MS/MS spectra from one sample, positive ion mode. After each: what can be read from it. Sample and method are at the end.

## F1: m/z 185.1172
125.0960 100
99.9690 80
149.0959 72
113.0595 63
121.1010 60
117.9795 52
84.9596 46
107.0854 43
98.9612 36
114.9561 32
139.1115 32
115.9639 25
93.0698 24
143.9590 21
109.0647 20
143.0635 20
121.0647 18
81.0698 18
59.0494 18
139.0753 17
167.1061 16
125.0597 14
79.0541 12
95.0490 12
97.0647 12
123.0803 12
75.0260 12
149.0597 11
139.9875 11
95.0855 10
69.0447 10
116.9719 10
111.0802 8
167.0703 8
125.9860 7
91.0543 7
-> C10H17O3+; most likely C10H16O3 as [M+H]+. No structure assigned. Retention time: 3.2 min.

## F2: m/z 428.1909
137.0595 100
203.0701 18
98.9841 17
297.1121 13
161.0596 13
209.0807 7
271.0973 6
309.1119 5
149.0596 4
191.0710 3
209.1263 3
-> Tentatively COc1cc(C(O)C(CO)Oc2ccc(C(O)C(O)CO)cc2OC)ccc1O or a related isomer (C20H26O9, [M+NH4]+). Retention time: 3.2 min.
Possible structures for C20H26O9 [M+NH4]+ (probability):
- 31% COc1cc(C(O)C(CO)Oc2ccc(C(O)C(O)CO)cc2OC)ccc1O
- 69% none of these

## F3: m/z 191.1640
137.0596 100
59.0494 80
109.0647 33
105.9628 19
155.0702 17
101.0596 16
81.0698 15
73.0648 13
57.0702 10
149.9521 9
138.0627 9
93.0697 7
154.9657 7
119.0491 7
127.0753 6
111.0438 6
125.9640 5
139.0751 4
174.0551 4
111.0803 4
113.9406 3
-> Ion formula probably C10H23O3+. Much of the strong signal is not assigned to this ion. Retention time: 3.2 min.

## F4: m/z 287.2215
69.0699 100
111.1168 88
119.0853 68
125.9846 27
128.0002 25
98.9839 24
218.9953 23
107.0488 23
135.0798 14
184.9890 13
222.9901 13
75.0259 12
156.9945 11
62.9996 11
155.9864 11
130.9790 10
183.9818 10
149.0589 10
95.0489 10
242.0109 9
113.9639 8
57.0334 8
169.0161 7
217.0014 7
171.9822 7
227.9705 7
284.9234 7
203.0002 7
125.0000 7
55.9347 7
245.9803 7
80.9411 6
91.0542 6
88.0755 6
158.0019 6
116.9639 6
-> Likely 2,2,4-Trimethyl-1,3-pentadienol diisobutyrate, CC(C)C(=O)OCC(C)(C)C(OC(=O)C(C)C)C(C)C (C16H30O4, [M+H]+). A better scan would help confirm this. Retention time: 3.2 min.
Possible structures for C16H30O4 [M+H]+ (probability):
- 75% 2,2,4-Trimethyl-1,3-pentadienol diisobutyrate, CC(C)C(=O)OCC(C)(C)C(OC(=O)C(C)C)C(C)C
- 25% none of these

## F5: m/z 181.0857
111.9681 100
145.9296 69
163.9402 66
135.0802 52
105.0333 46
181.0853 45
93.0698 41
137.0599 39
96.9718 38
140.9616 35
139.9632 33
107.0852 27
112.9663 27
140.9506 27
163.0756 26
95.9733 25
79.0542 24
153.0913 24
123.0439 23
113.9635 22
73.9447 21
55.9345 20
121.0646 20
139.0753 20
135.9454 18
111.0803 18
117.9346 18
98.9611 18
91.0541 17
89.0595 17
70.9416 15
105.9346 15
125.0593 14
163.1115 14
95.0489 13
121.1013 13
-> Ion formula C10H13O3+; adduct and structure open. Much of the strong signal is not assigned to this ion. Retention time: 3.2 min.

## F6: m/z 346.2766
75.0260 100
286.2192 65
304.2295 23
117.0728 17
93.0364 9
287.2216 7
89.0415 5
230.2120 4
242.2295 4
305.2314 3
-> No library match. Candidate ion formulas, none certain: C19H40NO2S+ (79% of fragment height). Top candidate: [M+H]+ of C19H39NO2S. Mass differences fit C3H6 to 304.2295. Retention time: 3.2 min.

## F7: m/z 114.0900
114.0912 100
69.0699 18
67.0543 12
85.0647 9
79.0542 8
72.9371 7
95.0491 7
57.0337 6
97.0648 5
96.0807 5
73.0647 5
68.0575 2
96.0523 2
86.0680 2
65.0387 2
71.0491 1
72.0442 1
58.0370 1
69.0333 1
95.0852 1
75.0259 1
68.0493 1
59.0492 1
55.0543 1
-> C6H12NO+; most likely C6H11NO as [M+H]+. No structure assigned. Retention time: 3.2 min.

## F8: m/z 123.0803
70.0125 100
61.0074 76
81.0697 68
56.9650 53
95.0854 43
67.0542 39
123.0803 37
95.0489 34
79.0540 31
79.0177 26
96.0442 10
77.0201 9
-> C8H11O+; most likely C8H10O as [M+H]+. No structure assigned. Retention time: 3.2 min.
Possible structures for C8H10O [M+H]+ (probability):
- 9% 1-Phenylethanol, CC(O)c1ccccc1
- 5% 2-Methylbenzyl alcohol, Cc1ccccc1CO
- 4% 3-methylbenzyl alcohol, Cc1cccc(CO)c1
- 82% none of these

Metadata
Organisms in the study include: Bacteria, Fungi
Mass spectrometer: Q Exactive Plus
Extract: 50% methanol soak
Material: wood shavings extract
Method: reverse phase LC-MS/MS, Q Exactive Plus
Data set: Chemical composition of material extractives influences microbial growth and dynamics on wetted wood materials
Tags: metabolomics, built environment, wood
Repository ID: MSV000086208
